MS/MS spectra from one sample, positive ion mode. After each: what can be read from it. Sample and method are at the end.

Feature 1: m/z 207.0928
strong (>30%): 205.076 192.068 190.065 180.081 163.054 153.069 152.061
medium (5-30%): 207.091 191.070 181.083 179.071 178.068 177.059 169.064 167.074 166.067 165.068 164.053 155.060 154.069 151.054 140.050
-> The ion is C14H11N2+. RT 5.4 min.
Annotated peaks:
  207.091 = precursor
  192.068 = C13H8N2+•
  190.065 = C14H8N+ loss of NH3
  180.081 = C13H10N+ loss of HCN
  163.054 = C13H7+ loss of CH4N2
  155.060 = C10H7N2+ loss of C4H4
  153.069 = C12H9+ loss of C2H2N2
  152.061 = C12H8+•
  151.054 = C12H7+ loss of C2H4N2
  140.050 = C10H6N+ loss of C4H5N

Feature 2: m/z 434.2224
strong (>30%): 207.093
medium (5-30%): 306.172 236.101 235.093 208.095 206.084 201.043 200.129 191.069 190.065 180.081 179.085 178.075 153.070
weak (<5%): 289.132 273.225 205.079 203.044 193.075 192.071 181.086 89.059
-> The ion is C24H28N5O3+. RT 4.4 min.

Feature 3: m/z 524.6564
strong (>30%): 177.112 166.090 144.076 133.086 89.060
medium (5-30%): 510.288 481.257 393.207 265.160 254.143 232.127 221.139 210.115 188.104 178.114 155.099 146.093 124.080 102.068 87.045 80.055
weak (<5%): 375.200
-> Fragments with one fitting formula: 144.076 C5H10N3O2+, 133.086 C6H13O3+, 89.060 C4H9O2+. Often a marker: 133.086 (polyethylene glycol unit), 89.060 (polyethylene glycol unit); isomers are possible. No confident formula. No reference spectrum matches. RT 4.3 min.

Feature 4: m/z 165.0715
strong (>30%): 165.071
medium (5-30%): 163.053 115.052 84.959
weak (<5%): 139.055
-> Ion formula probably C13H9+. Possibly formed in the source. RT 4.6 min.

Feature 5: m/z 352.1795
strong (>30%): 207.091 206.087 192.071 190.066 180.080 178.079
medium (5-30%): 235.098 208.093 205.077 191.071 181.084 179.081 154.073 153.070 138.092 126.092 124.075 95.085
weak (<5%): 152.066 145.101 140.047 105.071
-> [M+H]+ of C19H21N5O2; a weak lead is CC(C)C(NCc1ccc(-c2ccccc2-c2nn[nH]n2)cc1)C(=O)O or something close to it. RT 4.5 min.

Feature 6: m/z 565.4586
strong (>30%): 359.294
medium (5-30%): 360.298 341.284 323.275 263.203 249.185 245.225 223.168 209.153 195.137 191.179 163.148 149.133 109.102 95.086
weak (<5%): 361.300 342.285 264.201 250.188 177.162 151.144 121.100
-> Fragments with one fitting formula: 163.148 C12H19+, 109.102 C8H13+, 95.086 C7H11+. No confident formula. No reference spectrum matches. RT 7.0 min.

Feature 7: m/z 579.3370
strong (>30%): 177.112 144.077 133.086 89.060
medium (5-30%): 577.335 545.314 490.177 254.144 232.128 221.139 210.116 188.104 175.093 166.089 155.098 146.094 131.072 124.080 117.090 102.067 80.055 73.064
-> Fragments with one fitting formula: 133.086 C6H13O3+, 89.060 C4H9O2+. Often a marker: 133.086 (polyethylene glycol unit), 89.060 (polyethylene glycol unit); isomers are possible. No confident formula. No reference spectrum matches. RT 4.4 min.

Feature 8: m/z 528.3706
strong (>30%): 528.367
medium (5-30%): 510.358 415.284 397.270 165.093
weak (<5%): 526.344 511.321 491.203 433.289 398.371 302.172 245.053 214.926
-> Likely formula C30H51NO5 ([M+Na]+, ion C30H51NNaO5+). RT 6.3 min.

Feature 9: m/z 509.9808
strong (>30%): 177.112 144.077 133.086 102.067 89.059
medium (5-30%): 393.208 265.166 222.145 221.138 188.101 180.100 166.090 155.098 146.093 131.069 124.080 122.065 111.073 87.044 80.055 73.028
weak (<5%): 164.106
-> Fragments with one fitting formula: 133.086 C6H13O3+, 89.059 C4H9O2+, 87.044 C4H7O2+, 73.028 C3H5O2+. Often a marker: 133.086 (polyethylene glycol unit), 89.059 (polyethylene glycol unit); isomers are possible. No confident formula. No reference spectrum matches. RT 4.3 min.

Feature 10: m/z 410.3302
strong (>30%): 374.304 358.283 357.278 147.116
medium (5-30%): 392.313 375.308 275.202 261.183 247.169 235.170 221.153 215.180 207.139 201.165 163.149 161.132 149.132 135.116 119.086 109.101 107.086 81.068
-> Precursor loses 2 H2O to 374.304. Ranked ion formulas (unconfirmed): C24H44NO4+ (55% of fragment height). Under C24H44NO4+: assigned ions: 374.304 C24H40NO2+, 357.278 C24H37O2+, 221.153 C14H21O2+, 215.180 C16H23+, 163.149 C12H19+, 161.132 C12H17+, 149.132 C11H17+, 147.116 C11H15+, 135.116 C10H15+, 109.101 C8H13+, 107.086 C8H11+. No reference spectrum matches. RT 4.8 min.

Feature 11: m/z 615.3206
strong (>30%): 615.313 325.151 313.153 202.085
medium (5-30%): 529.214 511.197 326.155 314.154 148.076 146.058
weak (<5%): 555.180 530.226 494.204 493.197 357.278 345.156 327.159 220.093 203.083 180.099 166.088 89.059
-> [M+Na]+ of C33H44N4O6; best candidate, uncertain: Urobilinogen, CCC1=C(C)C(Cc2[nH]c(Cc3[nH]c(CC4NC(=O)C(C)=C4CC)c(C)c3CCC(=O)O)c(CCC(=O)O)c2C)NC1=O. Class: Tetrapyrroles and derivatives. RT 5.2 min.
Possible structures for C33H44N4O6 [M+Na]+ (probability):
  53% Urobilinogen, CCC1=C(C)C(Cc2[nH]c(Cc3[nH]c(CC4NC(=O)C(C)=C4CC)c(C)c3CCC(=O)O)c(CCC(=O)O)c2C)NC1=O
  16% CCC1=C(C)C(Cc2[nH]c(Cc3[nH]c(CC4NC(=O)C(CC)=C4C)c(C)c3CCC(=O)O)c(CCC(=O)O)c2C)NC1=O
  31% none of these
Annotated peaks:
  615.313 = precursor
  530.226 = C28H33N3NaO6+ loss of C5H11N
  357.278 = C24H37O2+
  148.076 = C9H10NO+
  146.058 = C7H9NNaO+

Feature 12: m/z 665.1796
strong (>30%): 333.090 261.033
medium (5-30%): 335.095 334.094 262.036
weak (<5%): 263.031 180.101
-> [2M+H]+ of C16H16N2O4S; a weak lead is Cc1nc(-c2ccc(OC(O)C(C)C)c(C#N)c2)sc1C(=O)O or something close to it. Class: Azoles. Another ion of the same compound would help confirm this. RT 4.6 min.

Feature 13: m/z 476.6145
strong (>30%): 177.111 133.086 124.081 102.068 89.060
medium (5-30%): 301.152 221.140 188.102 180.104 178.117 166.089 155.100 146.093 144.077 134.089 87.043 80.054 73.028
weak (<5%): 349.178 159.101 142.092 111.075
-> Fragments with one fitting formula: 133.086 C6H13O3+, 89.060 C4H9O2+, 87.043 C4H7O2+, 73.028 C3H5O2+. Often a marker: 133.086 (polyethylene glycol unit), 89.060 (polyethylene glycol unit); isomers are possible. No confident formula. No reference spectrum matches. RT 4.3 min.

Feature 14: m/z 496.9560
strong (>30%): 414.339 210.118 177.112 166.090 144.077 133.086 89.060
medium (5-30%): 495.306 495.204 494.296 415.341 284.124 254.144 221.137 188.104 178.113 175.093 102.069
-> Fragments with one fitting formula: 133.086 C6H13O3+, 89.060 C4H9O2+. Often a marker: 133.086 (polyethylene glycol unit), 89.060 (polyethylene glycol unit); isomers are possible. No confident formula. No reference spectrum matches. RT 4.3 min.

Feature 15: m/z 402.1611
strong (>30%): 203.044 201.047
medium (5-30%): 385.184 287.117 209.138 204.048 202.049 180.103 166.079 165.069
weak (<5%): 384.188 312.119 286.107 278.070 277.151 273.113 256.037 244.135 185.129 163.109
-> Ion formula probably C21H25ClN3O3+. RT 4.6 min.
Possible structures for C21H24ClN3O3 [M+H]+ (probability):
  11% O=C(O)CNC(=O)CN1CCN(C(c2ccccc2)c2ccc(Cl)cc2)CC1 (in silico)
  3% O=C(O)NCC(=O)N1CCCN(C(c2ccccc2)c2ccc(Cl)cc2)CC1
  86% none of these
Annotated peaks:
  203.044 = C10H7N2O3+
  201.047 = C13H10Cl+
  165.069 = C13H9+

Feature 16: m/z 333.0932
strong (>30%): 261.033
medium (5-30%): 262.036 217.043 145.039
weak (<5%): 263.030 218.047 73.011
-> Likely formula C16H16N2O4S ([M+H]+, ion C16H17N2O4S+). RT 4.6 min.
Possible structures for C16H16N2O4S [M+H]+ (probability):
  14% Cc1nc(-c2ccc(OCC(C)CO)c(C#N)c2)sc1C(=O)O
  86% none of these
Annotated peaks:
  261.033 = C12H9N2O3S+ loss of C4H8O
  217.043 = C11H9N2OS+
  145.039 = C8H5N2O+

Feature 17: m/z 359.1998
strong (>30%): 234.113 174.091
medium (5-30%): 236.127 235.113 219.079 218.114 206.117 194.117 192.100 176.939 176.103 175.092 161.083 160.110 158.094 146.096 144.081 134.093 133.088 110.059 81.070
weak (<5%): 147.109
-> The ion is C20H27N2O4+. This scan alone may not settle the call. RT 4.3 min.
Annotated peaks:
  236.127 = C13H18NO3+
  234.113 = C13H16NO3+
  206.117 = C12H16NO2+
  194.117 = C11H16NO2+
  174.091 = C11H12NO+
  146.096 = C10H12N+
  144.081 = C10H10N+
  81.070 = C6H9+

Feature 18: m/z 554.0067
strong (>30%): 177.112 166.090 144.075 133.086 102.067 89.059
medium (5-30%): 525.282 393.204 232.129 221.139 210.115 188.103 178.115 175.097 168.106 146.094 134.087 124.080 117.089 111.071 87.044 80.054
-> Fragments with one fitting formula: 133.086 C6H13O3+, 89.059 C4H9O2+, 87.044 C4H7O2+. Often a marker: 133.086 (polyethylene glycol unit), 89.059 (polyethylene glycol unit); isomers are possible. No confident formula. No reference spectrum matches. RT 4.4 min.

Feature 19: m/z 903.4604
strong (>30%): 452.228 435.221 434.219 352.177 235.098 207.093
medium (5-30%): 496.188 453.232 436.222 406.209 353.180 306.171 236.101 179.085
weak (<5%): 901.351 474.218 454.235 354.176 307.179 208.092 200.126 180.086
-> [2M+H]+ of C24H29N5O4, probably Valeryl-4-hydroxyvalsartan, CC(O)CCC(=O)N(Cc1ccc(-c2ccccc2-c2nn[nH]n2)cc1)C(C(=O)O)C(C)C. Another ion of the same compound would help confirm this. RT 4.5 min.
Annotated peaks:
  434.219 = C24H28N5O3+
  306.171 = C18H20N5+
  235.098 = C14H11N4+ (*Cc1ccc(-c2ccccc2-c2nn[nH]n2)cc1)
  179.085 = C14H11+

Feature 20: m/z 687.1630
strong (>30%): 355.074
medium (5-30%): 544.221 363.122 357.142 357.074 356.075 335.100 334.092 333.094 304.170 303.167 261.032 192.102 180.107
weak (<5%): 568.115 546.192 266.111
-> [2M+Na]+ of C16H16N2O4S; a weak lead is Cc1nc(-c2ccc(OC(O)C(C)C)c(C#N)c2)sc1C(=O)O or something close to it. Another ion of the same compound would help confirm this. RT 4.6 min.
Annotated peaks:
  266.111 = C10H17N3NaO4+
  192.102 = C11H14NO2+

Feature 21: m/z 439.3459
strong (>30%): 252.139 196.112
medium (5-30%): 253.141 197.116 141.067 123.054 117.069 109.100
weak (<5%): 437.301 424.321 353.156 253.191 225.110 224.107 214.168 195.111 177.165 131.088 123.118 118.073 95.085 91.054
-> Fragments with one fitting formula: 117.069 C9H9+, 109.100 C8H13+. No confident formula. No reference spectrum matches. RT 5.0 min.

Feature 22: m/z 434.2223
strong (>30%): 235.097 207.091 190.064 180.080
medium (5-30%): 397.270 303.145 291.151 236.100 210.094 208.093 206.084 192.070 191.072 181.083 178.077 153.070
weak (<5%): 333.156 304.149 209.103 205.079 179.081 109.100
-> The ion is C24H28N5O3+. RT 5.2 min.
Possible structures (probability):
  30% Valeryl-4-hydroxyvalsartan, CC(O)CCC(=O)N(Cc1ccc(-c2ccccc2-c2nn[nH]n2)cc1)C(C(=O)O)C(C)C as [M+H-H2O]+
  27% C=CCCC(=O)N(Cc1ccc(-c2ccccc2-c2nn[nH]n2)cc1)C(C(=O)O)C(C)C as [M+H]+
  43% none of these
Annotated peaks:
  303.145 = C15H19N4O3+
  235.097 = C14H11N4+
  207.091 = C14H11N2+
  206.084 = C14H10N2+•
  190.064 = C14H8N+
  180.080 = C13H10N+
  178.077 = C14H10+•
  153.070 = C12H9+

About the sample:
Species: Homo sapiens
MS platform: maXis
Study design: Untargeted metabolomics of human fecal samples from people with inflammatory bowel disease (Crohn's disease, ulcerative colitis) and healthy people, to relate metabolite profiles to disease group and severity. Runs include extraction blanks, no-injection blanks and standard mixes.
Preparation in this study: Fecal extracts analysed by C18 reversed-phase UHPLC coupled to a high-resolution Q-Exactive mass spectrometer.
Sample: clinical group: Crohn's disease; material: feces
Dataset: IBD Severity Part 2 Human Samples
MassIVE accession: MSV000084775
